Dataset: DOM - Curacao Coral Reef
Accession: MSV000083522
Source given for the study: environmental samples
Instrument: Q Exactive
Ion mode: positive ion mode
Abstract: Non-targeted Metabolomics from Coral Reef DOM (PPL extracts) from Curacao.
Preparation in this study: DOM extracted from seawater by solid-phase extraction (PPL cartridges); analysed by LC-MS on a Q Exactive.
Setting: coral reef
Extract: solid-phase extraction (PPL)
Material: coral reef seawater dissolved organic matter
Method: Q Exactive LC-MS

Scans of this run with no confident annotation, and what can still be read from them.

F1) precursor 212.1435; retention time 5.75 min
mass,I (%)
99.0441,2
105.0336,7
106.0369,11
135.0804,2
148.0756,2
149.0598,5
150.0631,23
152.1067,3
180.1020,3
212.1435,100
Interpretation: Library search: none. No formula scored well.

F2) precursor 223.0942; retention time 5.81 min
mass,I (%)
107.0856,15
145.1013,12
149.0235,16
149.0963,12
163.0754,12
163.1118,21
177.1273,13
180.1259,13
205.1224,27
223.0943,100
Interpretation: Ion formula probably C10H16NaO4+.
Assigned peaks: 223.0943 = C10H16NaO4+ precursor; 163.0754 = C10H11O2+ (loss of H5NaO2); 149.0963 = C10H13O+ (loss of H3NaO3); 107.0856 = C8H11+ (loss of C2H5NaO4)

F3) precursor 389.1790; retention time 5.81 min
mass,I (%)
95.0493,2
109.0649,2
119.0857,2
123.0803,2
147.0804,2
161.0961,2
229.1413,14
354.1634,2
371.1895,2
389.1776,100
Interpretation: Likely formula C16H30O9 ([M+Na]+, ion C16H30NaO9+). Another ion of the same compound would help confirm this.
Assigned peaks: 389.1776 = C16H30NaO9+ precursor; 229.1413 = C10H22NaO4+ (loss of C6H8O5); 161.0961 = C11H13O+; 147.0804 = C10H11O+; 123.0803 = C8H11O+; 119.0857 = C9H11+; 109.0649 = C7H9O+; 95.0493 = C6H7O+

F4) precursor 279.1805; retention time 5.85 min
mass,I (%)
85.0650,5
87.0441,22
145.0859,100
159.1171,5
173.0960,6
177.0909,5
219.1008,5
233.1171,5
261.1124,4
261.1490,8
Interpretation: Likely formula C13H26O6 ([M+H]+, ion C13H27O6+).
Assigned peaks: 177.0909 = C11H13O2+ (loss of C2H14O4); 159.1171 = C12H15+ (loss of CH12O6); 145.0859 = C7H13O3+ (loss of C6H14O3); 87.0441 = C4H7O2+ (loss of C9H20O4); 85.0650 = C5H9O+ (loss of C8H18O5)

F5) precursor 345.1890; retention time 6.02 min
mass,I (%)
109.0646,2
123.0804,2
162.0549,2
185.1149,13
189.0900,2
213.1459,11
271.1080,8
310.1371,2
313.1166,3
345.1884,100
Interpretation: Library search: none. No formula scored well. Precursor loses C5H8O4 to 213.1459. Fragments with one fitting formula: 123.0804 C8H11O+, 109.0646 C7H9O+.

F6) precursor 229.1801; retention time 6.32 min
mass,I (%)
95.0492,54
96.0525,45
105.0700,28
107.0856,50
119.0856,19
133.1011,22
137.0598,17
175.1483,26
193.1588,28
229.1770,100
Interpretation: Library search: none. No formula scored well. Precursor loses 2 H2O to 193.1588, 3 H2O to 175.1483.

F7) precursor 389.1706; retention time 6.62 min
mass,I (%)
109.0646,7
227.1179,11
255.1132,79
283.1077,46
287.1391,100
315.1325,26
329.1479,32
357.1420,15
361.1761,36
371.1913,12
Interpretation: Likely formula C20H24N2O6 ([M+H]+, ion C20H25N2O6+).
Assigned peaks: 361.1761 = C19H25N2O5+ (loss of CO); 287.1391 = C16H19N2O3+ (loss of C4H6O3); 283.1077 = C16H15N2O3+ (loss of C4H10O3); 255.1132 = C15H15N2O2+ (loss of C5H10O4); 227.1179 = C14H15N2O+ (loss of C6H10O5); 109.0646 = C7H9O+

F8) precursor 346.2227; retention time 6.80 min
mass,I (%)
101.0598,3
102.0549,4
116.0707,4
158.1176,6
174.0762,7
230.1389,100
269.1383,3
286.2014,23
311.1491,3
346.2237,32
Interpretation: Ion formula probably C17H32NO6+. The call may need more than this one scan.
Chance of each structure for C17H31NO6 [M+H]+: CC(O)C(NC(=O)CCCCCCCCCCCC(=O)O)C(=O)O 23%; COC(=O)CCCCCCCCCCC(=O)NC(C(=O)O)C(C)O 4%; none of these 73%
Assigned peaks: 346.2237 = C17H32NO6+ precursor; 286.2014 = C15H28NO4+ (loss of C2H4O2); 230.1389 = C11H20NO4+ (loss of C6H12O2); 174.0762 = C7H12NO4+ (loss of C10H20O2); 158.1176 = C8H16NO2+ (loss of C9H16O4); 116.0707 = C5H10NO2+
